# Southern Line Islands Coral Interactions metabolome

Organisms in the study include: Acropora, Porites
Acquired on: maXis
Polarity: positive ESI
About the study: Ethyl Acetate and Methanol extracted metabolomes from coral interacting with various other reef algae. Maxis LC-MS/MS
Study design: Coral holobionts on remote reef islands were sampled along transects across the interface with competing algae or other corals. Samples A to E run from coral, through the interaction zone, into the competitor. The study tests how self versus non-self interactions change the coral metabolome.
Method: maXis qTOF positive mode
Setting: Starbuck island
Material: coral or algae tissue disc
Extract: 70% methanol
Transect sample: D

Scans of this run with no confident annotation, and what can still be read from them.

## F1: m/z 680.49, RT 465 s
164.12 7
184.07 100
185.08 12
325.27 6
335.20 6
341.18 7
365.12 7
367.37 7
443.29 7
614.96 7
Ion formula probably C35H71NO9P+. Confidence 0.58.

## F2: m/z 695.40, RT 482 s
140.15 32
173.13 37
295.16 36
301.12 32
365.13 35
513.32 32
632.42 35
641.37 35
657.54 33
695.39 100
Ion formula probably C39H60KO8+. Another ion of the same compound would help confirm this. Confidence 0.55.

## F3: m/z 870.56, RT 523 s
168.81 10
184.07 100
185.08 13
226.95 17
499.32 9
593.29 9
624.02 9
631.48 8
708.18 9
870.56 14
Fragment formulas: 593.29 C31H46O9P+, 184.07 C5H15NO4P+. A weak lead: PC 42:10;O, C50H80NO9P, [M+H]+. Confidence 0.58.

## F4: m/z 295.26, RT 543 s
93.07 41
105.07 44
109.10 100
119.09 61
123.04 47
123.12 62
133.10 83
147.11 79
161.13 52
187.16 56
Fragments: 161.13 C12H17+, 133.10 C10H13+, 105.07 C8H9+. Ion formula probably C19H35O2+.

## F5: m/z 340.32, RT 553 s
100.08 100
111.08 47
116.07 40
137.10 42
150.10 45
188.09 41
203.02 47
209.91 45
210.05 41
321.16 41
Ion formula probably C21H42NO2+.

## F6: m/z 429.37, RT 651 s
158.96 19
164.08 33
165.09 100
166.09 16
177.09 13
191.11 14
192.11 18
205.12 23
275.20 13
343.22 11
Peaks explained: 205.12 C13H17O2+, 191.11 C12H15O2+. The ion is C29H49O2+.
